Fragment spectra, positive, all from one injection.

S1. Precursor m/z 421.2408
177.0883 (100, C7H9N6+), 207.0989 (73, C8H11N6O+), 253.1406 (6, C9H21N2O6+), 283.1512 (39, C10H23N2O7+), 301.1616 (3), 329.1931 (5, C13H25N6O4+ (loss of C3H8O3))
-> [M+H]+ of C16H32N6O7, probably COCOCN(COC)c1nc(N(COC)COC)nc(N(COC)COC)n1. Confidence 0.76. Retention 5.2 min.
Chance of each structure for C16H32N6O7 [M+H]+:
- COCOCN(COC)c1nc(N(COC)COC)nc(N(COC)COC)n1, p=0.76
- other, p=0.24

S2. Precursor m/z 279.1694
86.0970 (35, C5H12N+), 120.0811 (100, C8H10N+), 132.1022 (3), 149.0235 (3), 163.0732 (2), 166.0862 (6, C9H12NO2+), 221.1151 (4), 233.1650 (4, C14H21N2O+ (loss of CH2O2)), 235.1803 (4, C14H23N2O+ (loss of CO2)), 238.1423 (3)
-> [M+H]+ of C15H22N2O3; a weak lead is H-Phe-Leu-OH, CC(C)CC(NC(=O)C(N)Cc1ccccc1)C(=O)O or something close to it. Confidence 0.54. Retention 4.9 min.

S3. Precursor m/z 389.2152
177.0884 (100, C7H9N6+), 207.0991 (50, C8H11N6O+), 253.1407 (4), 283.1513 (11, C11H19N6O3+)
-> Likely formula C15H28N6O6 ([M+H]+, ion C15H29N6O6+). Confidence 0.88. Retention 5.2 min.
Chance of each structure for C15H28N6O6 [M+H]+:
- COCN(COC)c1nc(N(COC)COC)nc(N2COC(C)OC2)n1, p=0.10
- COCN(COC)c1nc(N(COC)COC)nc(N(COC)C(C)=O)n1 (in silico), p=0.03
- other, p=0.87

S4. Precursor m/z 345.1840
86.0970 (11, C5H12N+), 132.1021 (2), 152.1071 (100, C9H14NO+), 170.1178 (5, C9H16NO2+), 171.1017 (12, C9H15O3+), 180.1021 (23, C10H14NO2+), 186.0916 (30, C12H12NO+), 198.1127 (4), 214.1076 (3), 281.1862 (5), 282.1700 (25), 299.1724 (11), 310.1650 (3), 327.1934 (4), 345.1804 (8, C19H25N2O4+ precursor)
-> Likely formula C19H24N2O4 ([M+H]+, ion C19H25N2O4+). Confidence 0.71. Retention 5.1 min.

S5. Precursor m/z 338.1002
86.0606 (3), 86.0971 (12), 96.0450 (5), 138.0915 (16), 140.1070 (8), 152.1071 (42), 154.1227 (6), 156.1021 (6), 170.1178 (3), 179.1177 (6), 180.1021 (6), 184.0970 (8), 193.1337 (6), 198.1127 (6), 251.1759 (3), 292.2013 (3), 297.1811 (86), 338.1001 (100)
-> The ion is C17H17NNaO5+. This ion alone may not settle the call. Retention 4.9 min.

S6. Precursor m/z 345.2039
86.0971 (20, C5H12N+), 152.1071 (100, C9H14NO+), 168.1020 (5, C9H14NO2+), 170.1177 (22, C9H16NO2+), 171.1017 (39, C9H15O3+), 177.0885 (9), 180.1020 (19, C10H14NO2+), 186.0916 (5, C12H12NO+), 198.1127 (14, C10H16NO3+), 200.1070 (8, C13H14NO+), 207.0990 (4), 214.1075 (11, C10H16NO4+), 281.1862 (19, C15H25N2O3+ (loss of CH2O2 + H2O)), 282.1701 (84, C15H24NO4+ (loss of CH5NO2)), 299.1986 (10), 310.1645 (5, C16H24NO5+ (loss of H2O + NH3)), 327.1919 (15, C16H27N2O5+ (loss of H2O)), 328.1751 (8, C16H26NO6+ (loss of NH3))
-> Best ion formula, uncertain: C16H29N2O6+. This ion alone may not settle the call. Confidence 0.72. Retention 5.0 min.

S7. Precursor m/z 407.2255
86.0971 (11, C5H12N+), 120.0808 (6, C8H10N+), 163.0728 (28, C6H7N6+), 177.0885 (100, C7H9N6+), 197.1289 (6, C10H17N2O2+), 207.0990 (80, C8H11N6O+), 211.1444 (9, C11H19N2O2+), 239.1250 (10, C8H19N2O6+), 248.1300 (4), 253.1405 (13, C9H21N2O6+), 269.1359 (15), 283.1514 (35, C10H23N2O7+), 301.1625 (5, C11H21N6O4+), 315.1779 (3), 325.2519 (4), 335.2379 (3), 353.2478 (8), 371.2573 (6)
-> Likely formula C15H30N6O7 ([M+H]+, ion C15H31N6O7+). Confidence 0.73. Retention 5.2 min.
Chance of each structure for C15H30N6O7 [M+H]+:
- COCOCN(COC)c1nc(N(CO)COC)nc(N(COC)COC)n1, p=0.49
- other, p=0.51

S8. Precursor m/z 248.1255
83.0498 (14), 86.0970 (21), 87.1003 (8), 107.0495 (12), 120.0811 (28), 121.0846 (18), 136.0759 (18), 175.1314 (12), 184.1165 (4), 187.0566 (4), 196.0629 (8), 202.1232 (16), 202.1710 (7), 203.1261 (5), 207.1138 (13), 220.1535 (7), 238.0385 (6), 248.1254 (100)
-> By mass alone: 136.0759 C8H10NO+, 120.0811 C8H10N+, 107.0495 C7H7O+, 86.0970 C5H12N+, 83.0498 C5H7O+. Commonly read as 136.0759 (tyrosine immonium), 120.0811 (phenylalanine immonium), 86.0970 (leucine or isoleucine immonium), though other structures fit. Retention 4.9 min.

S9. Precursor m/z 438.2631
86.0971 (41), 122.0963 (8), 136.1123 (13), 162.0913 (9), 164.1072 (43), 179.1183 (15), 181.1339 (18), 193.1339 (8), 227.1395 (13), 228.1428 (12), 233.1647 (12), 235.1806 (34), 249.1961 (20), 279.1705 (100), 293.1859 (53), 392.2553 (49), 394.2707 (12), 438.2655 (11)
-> By mass alone: 164.1072 C10H14NO+, 136.1123 C9H14N+, 122.0963 C8H12N+, 86.0971 C5H12N+. Commonly read as 86.0971 (leucine or isoleucine immonium), though other structures fit. Retention 5.1 min.

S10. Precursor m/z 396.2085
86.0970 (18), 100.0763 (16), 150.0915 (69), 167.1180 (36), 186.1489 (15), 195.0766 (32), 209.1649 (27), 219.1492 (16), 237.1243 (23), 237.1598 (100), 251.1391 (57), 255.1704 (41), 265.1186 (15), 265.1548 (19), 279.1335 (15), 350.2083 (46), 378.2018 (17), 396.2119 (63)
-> By mass alone: 167.1180 C9H15N2O+, 150.0915 C9H12NO+, 100.0763 C5H10NO+, 86.0970 C5H12N+. Commonly read as 86.0970 (leucine or isoleucine immonium), though other structures fit. Retention 4.8 min.

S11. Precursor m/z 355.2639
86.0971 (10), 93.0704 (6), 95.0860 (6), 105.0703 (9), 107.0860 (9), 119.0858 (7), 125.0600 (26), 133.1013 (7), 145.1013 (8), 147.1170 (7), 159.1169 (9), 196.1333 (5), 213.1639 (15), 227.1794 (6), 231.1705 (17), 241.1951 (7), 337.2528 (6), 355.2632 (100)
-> Losses from the precursor: H2O to 337.2528. By mass alone: 159.1169 C12H15+, 147.1170 C11H15+, 145.1013 C11H13+, 133.1013 C10H13+, 125.0600 C7H9O2+, 119.0858 C9H11+, 107.0860 C8H11+, 105.0703 C8H9+, 95.0860 C7H11+, 93.0704 C7H9+, 86.0971 C5H12N+. Commonly read as 86.0971 (leucine or isoleucine immonium), though other structures fit. Retention 5.1 min.

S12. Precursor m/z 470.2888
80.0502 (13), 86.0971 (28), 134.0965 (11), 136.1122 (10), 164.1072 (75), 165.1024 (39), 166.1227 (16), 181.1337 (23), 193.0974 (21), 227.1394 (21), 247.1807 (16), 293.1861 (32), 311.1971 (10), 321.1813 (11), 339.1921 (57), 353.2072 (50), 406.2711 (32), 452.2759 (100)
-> By mass alone: 166.1227 C10H16NO+, 165.1024 C9H13N2O+, 164.1072 C10H14NO+, 136.1122 C9H14N+, 134.0965 C9H12N+, 86.0971 C5H12N+, 80.0502 C5H6N+. Commonly read as 86.0971 (leucine or isoleucine immonium), though other structures fit. Retention 5.1 min.

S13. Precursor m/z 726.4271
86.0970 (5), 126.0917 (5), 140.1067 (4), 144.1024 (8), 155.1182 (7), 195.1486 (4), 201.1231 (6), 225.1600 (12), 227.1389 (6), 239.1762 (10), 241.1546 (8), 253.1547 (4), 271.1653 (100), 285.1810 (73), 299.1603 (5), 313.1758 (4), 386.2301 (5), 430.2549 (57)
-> By mass alone: 155.1182 C8H15N2O+, 144.1024 C7H14NO2+. Retention 4.9 min.

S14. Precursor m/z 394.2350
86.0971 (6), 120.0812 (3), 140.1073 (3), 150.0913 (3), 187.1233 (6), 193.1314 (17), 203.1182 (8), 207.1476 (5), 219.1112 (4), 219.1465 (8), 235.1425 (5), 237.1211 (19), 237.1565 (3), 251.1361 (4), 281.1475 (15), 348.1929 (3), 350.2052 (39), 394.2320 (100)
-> By mass alone: 150.0913 C9H12NO+, 140.1073 C8H14NO+, 120.0812 C8H10N+, 86.0971 C5H12N+. Retention 5.1 min.

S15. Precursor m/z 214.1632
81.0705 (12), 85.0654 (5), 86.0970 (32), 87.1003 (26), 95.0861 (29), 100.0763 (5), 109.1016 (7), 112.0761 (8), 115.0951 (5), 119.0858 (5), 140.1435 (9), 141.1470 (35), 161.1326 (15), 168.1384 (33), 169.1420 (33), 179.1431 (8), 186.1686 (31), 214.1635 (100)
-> Losses from the precursor: CO to 186.1686, CH3NO to 169.1420. By mass alone: 140.1435 C9H18N+, 109.1016 C8H13+, 95.0861 C7H11+, 86.0970 C5H12N+, 81.0705 C6H9+. Commonly read as 86.0970 (leucine or isoleucine immonium), though other structures fit. Retention 5.1 min.

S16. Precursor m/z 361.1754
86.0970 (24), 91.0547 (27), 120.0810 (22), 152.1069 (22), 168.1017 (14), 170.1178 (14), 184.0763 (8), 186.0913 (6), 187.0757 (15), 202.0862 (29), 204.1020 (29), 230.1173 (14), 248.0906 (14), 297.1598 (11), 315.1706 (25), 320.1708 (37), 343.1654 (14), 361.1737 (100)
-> Losses from the precursor: H2O to 343.1654, CH2O2 to 315.1706, CH2O2 + H2O to 297.1598. By mass alone: 170.1178 C9H16NO2+, 152.1069 C9H14NO+, 120.0810 C8H10N+, 91.0547 C7H7+, 86.0970 C5H12N+. Commonly read as 120.0810 (phenylalanine immonium), 91.0547 (benzyl or tropylium), 86.0970 (leucine or isoleucine immonium), though other structures fit. Retention 4.9 min.

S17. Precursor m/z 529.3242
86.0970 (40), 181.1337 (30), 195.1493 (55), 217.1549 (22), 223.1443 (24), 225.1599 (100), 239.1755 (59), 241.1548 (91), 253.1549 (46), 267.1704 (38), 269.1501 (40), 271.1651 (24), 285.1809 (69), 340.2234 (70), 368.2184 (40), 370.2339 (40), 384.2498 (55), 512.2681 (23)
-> By mass alone: 86.0970 C5H12N+. Commonly read as 86.0970 (leucine or isoleucine immonium), though other structures fit. Retention 5.1 min.

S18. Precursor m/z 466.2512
152.0685 (4, C6H11NNaO2+), 154.0841 (7, C6H13NNaO2+), 166.0841 (8, C7H13NNaO2+), 235.1418 (10, C11H20N2NaO2+), 249.1577 (6, C12H22N2NaO2+), 263.1367 (4, C12H20N2NaO3+), 265.1525 (26, C12H22N2NaO3+), 279.1681 (14, C13H24N2NaO3+), 291.1319 (7, C13H20N2NaO4+), 305.1483 (4, C14H22N2NaO4+), 307.1633 (10, C14H24N2NaO4+), 309.1422 (8, C13H22N2NaO5+), 309.1788 (9, C14H26N2NaO4+), 353.1689 (8, C15H26N2NaO6+), 412.2842 (4), 420.2867 (4), 422.2263 (20, C19H33N3NaO6+ (loss of C2H4O)), 466.2520 (100, C21H37N3NaO7+ precursor)
-> Likely formula C21H37N3O7 ([M+Na]+, ion C21H37N3NaO7+). Confidence 0.81. Retention 5.2 min.

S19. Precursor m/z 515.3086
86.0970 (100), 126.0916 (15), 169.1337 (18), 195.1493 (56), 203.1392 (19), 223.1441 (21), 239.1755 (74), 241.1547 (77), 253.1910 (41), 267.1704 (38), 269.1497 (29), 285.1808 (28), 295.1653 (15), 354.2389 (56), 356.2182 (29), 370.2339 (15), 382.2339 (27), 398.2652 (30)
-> By mass alone: 169.1337 C9H17N2O+, 126.0916 C7H12NO+, 86.0970 C5H12N+. Commonly read as 86.0970 (leucine or isoleucine immonium), though other structures fit. Retention 4.9 min.

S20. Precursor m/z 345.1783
86.0970 (3), 152.1071 (100, C9H14NO+), 170.1179 (2), 171.1017 (5, C9H15O3+), 180.1021 (22, C10H14NO2+), 186.0916 (4), 198.1125 (2), 281.1863 (2), 282.1700 (10), 345.1809 (5, C19H25N2O4+ precursor)
-> Best ion formula, uncertain: C19H25N2O4+. Confidence 0.79. Retention 5.1 min.

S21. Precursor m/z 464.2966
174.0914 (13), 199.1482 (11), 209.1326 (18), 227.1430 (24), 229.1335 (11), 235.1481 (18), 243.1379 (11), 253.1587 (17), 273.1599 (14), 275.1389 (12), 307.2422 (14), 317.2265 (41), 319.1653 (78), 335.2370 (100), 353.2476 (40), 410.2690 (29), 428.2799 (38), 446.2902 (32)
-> No confident match or formula. Retention 5.0 min.

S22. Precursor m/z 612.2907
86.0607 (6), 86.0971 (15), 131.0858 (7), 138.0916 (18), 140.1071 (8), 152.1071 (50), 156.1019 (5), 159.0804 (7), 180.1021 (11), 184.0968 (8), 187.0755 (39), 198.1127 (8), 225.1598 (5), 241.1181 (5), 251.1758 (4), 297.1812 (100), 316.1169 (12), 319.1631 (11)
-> By mass alone: 152.1071 C9H14NO+, 140.1071 C8H14NO+, 138.0916 C8H12NO+, 131.0858 C10H11+, 86.0971 C5H12N+, 86.0607 C4H8NO+. Commonly read as 86.0971 (leucine or isoleucine immonium), though other structures fit. Retention 4.9 min.

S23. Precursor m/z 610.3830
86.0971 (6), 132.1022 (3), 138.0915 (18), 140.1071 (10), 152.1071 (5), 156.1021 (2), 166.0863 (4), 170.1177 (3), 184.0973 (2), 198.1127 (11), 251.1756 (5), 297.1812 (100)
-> By mass alone: 152.1071 C9H14NO+, 140.1071 C8H14NO+, 138.0915 C8H12NO+, 86.0971 C5H12N+. Retention 4.8 min.

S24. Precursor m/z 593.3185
126.0916 (15, C7H12NO+), 155.1179 (22, C8H15N2O+), 182.0813 (23, C9H12NO3+), 195.1494 (54, C11H19N2O+), 223.1442 (20, C12H19N2O2+), 225.1598 (73, C12H21N2O2+), 239.1755 (50, C13H23N2O2+), 241.1547 (100, C12H21N2O3+), 253.1547 (23, C13H21N2O3+), 267.1704 (32, C14H23N2O3+), 269.1497 (44, C13H21N2O4+), 281.1497 (17, C14H21N2O4+), 285.1810 (36, C14H25N2O4+), 295.1654 (17, C15H23N2O4+), 340.2231 (68, C17H30N3O4+), 368.2182 (38, C18H30N3O5+), 384.2493 (34, C19H34N3O5+), 434.2288 (15, C22H32N3O6+)
-> Best ion formula, uncertain: C29H45N4O9+. A better scan would help confirm this. Confidence 0.74. Retention 5.0 min.

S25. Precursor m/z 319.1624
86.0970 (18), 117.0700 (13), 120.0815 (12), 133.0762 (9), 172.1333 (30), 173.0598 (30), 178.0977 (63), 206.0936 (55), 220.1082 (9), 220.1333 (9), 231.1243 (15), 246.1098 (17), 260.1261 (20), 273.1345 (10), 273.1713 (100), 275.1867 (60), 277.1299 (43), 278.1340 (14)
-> Best ion formula, uncertain: C15H24N2NaO4+. This ion alone may not settle the call. Retention 4.9 min.

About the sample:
Source: Alteromonas
Instrument: Q Exactive
Run details: medium: iron-supplemented medium; extract: PPL SPE, not acidified; genotype: wild type
Data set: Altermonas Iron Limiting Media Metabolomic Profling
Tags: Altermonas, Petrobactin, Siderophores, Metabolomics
